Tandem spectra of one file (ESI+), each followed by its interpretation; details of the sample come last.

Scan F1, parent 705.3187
major (above 20% of base peak)	86.061 [C4H8NO+] / 120.081 [C8H10N+] / 143.082 [C6H11N2O2+] / 171.076 [C7H11N2O3+] / 188.103 [C7H14N3O3+] / 260.124 [C10H18N3O5+] / 418.208 / 446.204 [C21H28N5O6+] / 577.261 [C26H37N6O9+]
minor (below 20%)	129.102 [C6H13N2O+] / 203.118 [C12H15N2O+] / 221.113 [C8H17N2O5+] / 222.116 / 290.150 [C15H20N3O3+] / 299.135 / 300.157 [C14H18N7O+] / 318.165 / 319.170 / 375.166 / 407.193
Interpretation: Likely formula C31H44N8O11 ([M+H]+, ion C31H45N8O11+). RT 3.0 min.

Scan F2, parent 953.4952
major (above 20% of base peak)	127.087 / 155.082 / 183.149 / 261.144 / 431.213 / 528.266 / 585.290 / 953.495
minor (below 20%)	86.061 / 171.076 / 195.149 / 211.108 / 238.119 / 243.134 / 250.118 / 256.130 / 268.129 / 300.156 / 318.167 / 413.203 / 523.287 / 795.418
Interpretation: By mass alone: 171.076 C7H11N2O3+, 155.082 C7H11N2O2+, 127.087 C6H11N2O+, 86.061 C4H8NO+. RT 3.0 min.

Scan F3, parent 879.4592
major (above 20% of base peak)	127.087 [C6H11N2O+] / 155.081 [C7H11N2O2+] / 183.149 [C10H19N2O+] / 187.108 [C8H15N2O3+] / 357.177 / 454.230 / 511.251 / 879.458 [C39H63N10O13+ precursor]
minor (below 20%)	86.061 [C4H8NO+] / 142.050 [C6H8NO3+] / 159.076 [C6H11N2O3+] / 171.077 [C7H11N2O3+] / 211.108 [C10H15N2O3+] / 238.118 [C11H16N3O3+] / 240.171 [C12H22N3O2+] / 244.130 [C10H18N3O4+] / 250.119 [C12H16N3O3+] / 256.129 [C11H18N3O4+] / 268.129 [C12H18N3O4+] / 325.152 / 523.282 / 721.381
Interpretation: Best ion formula, uncertain: C39H63N10O13+. RT 3.0 min.

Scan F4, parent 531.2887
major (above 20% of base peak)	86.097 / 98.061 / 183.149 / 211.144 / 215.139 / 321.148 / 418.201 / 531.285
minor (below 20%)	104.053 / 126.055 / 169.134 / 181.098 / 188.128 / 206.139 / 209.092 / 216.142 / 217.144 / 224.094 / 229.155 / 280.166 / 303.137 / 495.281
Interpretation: By mass alone: 169.134 C9H17N2O+, 126.055 C6H8NO2+, 98.061 C5H8NO+. RT 3.0 min.

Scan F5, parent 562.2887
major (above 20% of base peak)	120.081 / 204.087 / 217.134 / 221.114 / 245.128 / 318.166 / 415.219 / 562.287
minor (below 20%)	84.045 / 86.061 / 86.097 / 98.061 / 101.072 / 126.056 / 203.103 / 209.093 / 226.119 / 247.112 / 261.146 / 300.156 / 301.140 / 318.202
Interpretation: By mass alone: 126.056 C6H8NO2+, 120.081 C8H10N+. Often a marker: 120.081 (phenylalanine immonium); isomers are possible. RT 3.1 min.

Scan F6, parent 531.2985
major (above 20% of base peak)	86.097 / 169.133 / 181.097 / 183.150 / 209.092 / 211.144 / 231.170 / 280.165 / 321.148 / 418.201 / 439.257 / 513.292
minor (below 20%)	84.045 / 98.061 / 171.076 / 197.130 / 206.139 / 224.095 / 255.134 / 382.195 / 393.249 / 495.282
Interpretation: By mass alone: 171.076 C7H11N2O3+, 169.133 C9H17N2O+, 98.061 C5H8NO+, 86.097 C5H12N+. Often a marker: 86.097 (leucine or isoleucine immonium); isomers are possible. RT 3.1 min.

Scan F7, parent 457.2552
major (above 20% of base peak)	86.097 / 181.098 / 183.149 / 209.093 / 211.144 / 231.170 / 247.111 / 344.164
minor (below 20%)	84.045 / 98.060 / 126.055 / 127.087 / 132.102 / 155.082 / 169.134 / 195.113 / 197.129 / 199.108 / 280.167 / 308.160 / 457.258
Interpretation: By mass alone: 155.082 C7H11N2O2+, 126.055 C6H8NO2+, 98.060 C5H8NO+, 86.097 C5H12N+. Often a marker: 86.097 (leucine or isoleucine immonium); isomers are possible. Candidate ion formulas, none certain: C23H41N2O3S2+ 0.13. RT 3.1 min.

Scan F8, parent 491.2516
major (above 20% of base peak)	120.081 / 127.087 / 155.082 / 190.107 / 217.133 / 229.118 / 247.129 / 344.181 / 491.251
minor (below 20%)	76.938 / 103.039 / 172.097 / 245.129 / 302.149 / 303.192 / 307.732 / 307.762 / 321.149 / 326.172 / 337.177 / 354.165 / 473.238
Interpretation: By mass alone: 172.097 C8H14NO3+, 155.082 C7H11N2O2+, 127.087 C6H11N2O+, 120.081 C8H10N+, 103.039 C4H7O3+. Often a marker: 120.081 (phenylalanine immonium); isomers are possible. RT 3.1 min.

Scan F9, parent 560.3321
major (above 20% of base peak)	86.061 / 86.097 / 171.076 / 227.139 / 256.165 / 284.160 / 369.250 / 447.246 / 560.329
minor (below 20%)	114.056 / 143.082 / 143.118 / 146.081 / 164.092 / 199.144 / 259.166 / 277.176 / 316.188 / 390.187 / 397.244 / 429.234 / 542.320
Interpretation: By mass alone: 171.076 C7H11N2O3+, 164.092 C6H14NO4+, 146.081 C6H12NO3+, 143.118 C7H15N2O+, 143.082 C6H11N2O2+, 86.097 C5H12N+, 86.061 C4H8NO+. Often a marker: 86.097 (leucine or isoleucine immonium); isomers are possible. RT 3.1 min.

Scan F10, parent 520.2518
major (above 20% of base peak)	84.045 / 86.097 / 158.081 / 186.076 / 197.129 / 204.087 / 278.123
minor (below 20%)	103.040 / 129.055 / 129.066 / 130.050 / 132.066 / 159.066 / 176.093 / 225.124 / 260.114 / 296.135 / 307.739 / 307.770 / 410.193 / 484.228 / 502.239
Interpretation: By mass alone: 159.066 C7H11O4+, 158.081 C7H12NO3+, 130.050 C5H8NO3+, 129.066 C5H9N2O2+, 129.055 C6H9O3+, 103.040 C4H7O3+, 86.097 C5H12N+. Often a marker: 86.097 (leucine or isoleucine immonium); isomers are possible. RT 3.1 min.

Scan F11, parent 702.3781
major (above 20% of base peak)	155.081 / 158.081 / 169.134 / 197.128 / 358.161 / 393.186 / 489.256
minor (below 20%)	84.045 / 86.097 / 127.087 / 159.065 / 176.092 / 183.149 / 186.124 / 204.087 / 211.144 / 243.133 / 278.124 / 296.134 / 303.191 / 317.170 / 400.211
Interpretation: By mass alone: 169.134 C9H17N2O+, 159.065 C7H11O4+, 158.081 C7H12NO3+, 155.081 C7H11N2O2+, 127.087 C6H11N2O+, 86.097 C5H12N+. Candidate ion formulas, none certain: C38H49FN7O5+ 0.33. RT 3.1 min.

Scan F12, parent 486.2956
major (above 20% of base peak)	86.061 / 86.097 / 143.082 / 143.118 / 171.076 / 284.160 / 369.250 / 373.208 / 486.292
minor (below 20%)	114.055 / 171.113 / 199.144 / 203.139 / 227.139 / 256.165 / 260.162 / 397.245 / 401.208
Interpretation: By mass alone: 171.113 C8H15N2O2+, 171.076 C7H11N2O3+, 143.118 C7H15N2O+, 143.082 C6H11N2O2+, 86.097 C5H12N+, 86.061 C4H8NO+. Often a marker: 86.097 (leucine or isoleucine immonium); isomers are possible. RT 3.1 min.

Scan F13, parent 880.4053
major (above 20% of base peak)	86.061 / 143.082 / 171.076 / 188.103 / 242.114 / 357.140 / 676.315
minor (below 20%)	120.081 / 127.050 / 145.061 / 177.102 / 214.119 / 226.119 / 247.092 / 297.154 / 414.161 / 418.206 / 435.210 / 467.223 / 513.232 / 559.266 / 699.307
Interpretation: By mass alone: 171.076 C7H11N2O3+, 145.061 C5H9N2O3+, 143.082 C6H11N2O2+, 127.050 C5H7N2O2+, 120.081 C8H10N+. Often a marker: 120.081 (phenylalanine immonium); isomers are possible. RT 3.1 min.

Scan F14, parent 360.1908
major (above 20% of base peak)	86.097 [C5H12N+] / 116.071 [C5H10NO2+] / 120.081 [C8H10N+] / 213.123 [C10H17N2O3+] / 217.134 [C13H17N2O+] / 245.128 [C14H17N2O2+]
minor (below 20%)	98.061 [C5H8NO+] / 201.123 [C9H17N2O3+] / 229.119 [C10H17N2O4+] / 229.154 [C11H21N2O3+] / 247.130 / 263.139 [C14H19N2O3+ (C5H7NO lost)] / 360.193 [C19H26N3O4+ precursor]
Interpretation: [M+H]+ of C19H25N3O4; probably Phe-Pro-Pro, NC(Cc1ccccc1)C(=O)N1CCCC1C(=O)N1CCCC1C(=O)O or a near isomer. Class: Polypeptides. RT 3.2 min.
Structure candidates for C19H25N3O4 [M+H]+, most likely first: Phe-Pro-Pro, NC(Cc1ccccc1)C(=O)N1CCCC1C(=O)N1CCCC1C(=O)O: 0.73; not listed: 0.27

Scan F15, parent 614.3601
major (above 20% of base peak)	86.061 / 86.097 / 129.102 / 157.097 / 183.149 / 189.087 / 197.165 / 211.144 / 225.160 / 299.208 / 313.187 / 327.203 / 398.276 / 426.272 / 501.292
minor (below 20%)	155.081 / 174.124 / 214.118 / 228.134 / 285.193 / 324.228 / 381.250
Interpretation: By mass alone: 174.124 C7H16N3O2+, 157.097 C7H13N2O2+, 129.102 C6H13N2O+, 86.097 C5H12N+, 86.061 C4H8NO+. Often a marker: 86.097 (leucine or isoleucine immonium); isomers are possible. RT 3.2 min.

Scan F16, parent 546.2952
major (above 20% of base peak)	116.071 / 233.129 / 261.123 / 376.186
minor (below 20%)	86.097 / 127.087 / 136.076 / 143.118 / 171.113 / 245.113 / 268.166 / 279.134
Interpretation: By mass alone: 171.113 C8H15N2O2+, 143.118 C7H15N2O+, 136.076 C8H10NO+, 116.071 C5H10NO2+. Often a marker: 136.076 (tyrosine immonium); isomers are possible. RT 3.2 min.

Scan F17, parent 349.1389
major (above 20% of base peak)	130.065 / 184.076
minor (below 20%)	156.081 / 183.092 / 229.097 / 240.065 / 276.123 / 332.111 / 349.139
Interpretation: Candidate ion formulas, none certain: C17H21N2O6+ 0.90. Top candidate: [M+H]+ of C17H20N2O6. Under C17H21N2O6+: fragment formulas: 276.123 C15H18NO4+, 240.065 C14H10NO3+, 229.097 C13H13N2O2+, 184.076 C12H10NO+, 183.092 C12H11N2+, 156.081 C11H10N+, 130.065 C9H8N+. RT 3.2 min.

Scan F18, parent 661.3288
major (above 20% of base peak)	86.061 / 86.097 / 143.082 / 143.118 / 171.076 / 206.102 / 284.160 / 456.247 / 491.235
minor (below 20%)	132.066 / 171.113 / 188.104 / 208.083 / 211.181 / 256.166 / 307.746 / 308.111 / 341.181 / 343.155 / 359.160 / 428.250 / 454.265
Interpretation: By mass alone: 171.113 C8H15N2O2+, 171.076 C7H11N2O3+, 143.118 C7H15N2O+, 143.082 C6H11N2O2+, 86.097 C5H12N+, 86.061 C4H8NO+. Often a marker: 86.097 (leucine or isoleucine immonium); isomers are possible. Candidate ion formulas, none certain: C29H49N4O13+ 0.12. RT 3.2 min.

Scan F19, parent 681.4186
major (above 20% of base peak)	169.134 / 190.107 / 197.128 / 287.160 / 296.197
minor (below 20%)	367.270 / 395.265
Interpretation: By mass alone: 169.134 C9H17N2O+. Candidate ion formulas, none certain: C33H57N6O9+ 0.21. RT 3.2 min.

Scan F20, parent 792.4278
major (above 20% of base peak)	127.087 [C6H11N2O+] / 155.081 [C7H11N2O2+] / 229.155 [C11H21N2O3+] / 252.134 [C12H18N3O3+] / 286.177 [C13H24N3O4+] / 383.230 / 480.281 / 792.427 [C36H58N9O11+ precursor]
minor (below 20%)	115.087 [C5H11N2O+] / 126.056 [C6H8NO2+] / 139.087 [C7H11N2O+] / 171.113 [C8H15N2O2+] / 194.093 [C9H12N3O2+] / 212.103 [C9H14N3O3+] / 220.109 [C11H14N3O2+] / 238.118 [C11H16N3O3+] / 295.141 [C13H19N4O4+] / 309.156 / 313.151 [C13H21N4O5+] / 392.191 / 537.304 / 564.276 [C22H40N6O11+•]
Interpretation: Best ion formula, uncertain: C36H58N9O11+. RT 3.3 min.

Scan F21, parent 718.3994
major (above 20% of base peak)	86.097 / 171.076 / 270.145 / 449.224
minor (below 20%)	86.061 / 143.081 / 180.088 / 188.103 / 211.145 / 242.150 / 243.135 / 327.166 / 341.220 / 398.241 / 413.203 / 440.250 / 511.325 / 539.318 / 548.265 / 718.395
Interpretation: By mass alone: 171.076 C7H11N2O3+, 143.081 C6H11N2O2+. RT 3.3 min.

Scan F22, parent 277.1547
major (above 20% of base peak)	120.081 [C8H10N+] / 130.086 [C6H12NO2+]
minor (below 20%)	277.155 [C15H21N2O3+ precursor]
Interpretation: Likely formula C15H20N2O3 ([M+H]+, ion C15H21N2O3+). RT 3.3 min.
Structure candidates for C15H20N2O3 [M+H]+, most likely first: COC(=O)C1CCCN1C(=O)C(N)Cc1ccccc1 (in silico): 0.10; COC(=O)NC(C(=O)N1CCc2ccccc21)C(C)C: 0.03; not listed: 0.87

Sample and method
Organism: Pseudomonas sp.
Mass spectrometer: Q-Exactive
Run details: strain: SVMP4
Title: Non-targted MS/MS Natural Product Screening of Pseudomonas strains
MassIVE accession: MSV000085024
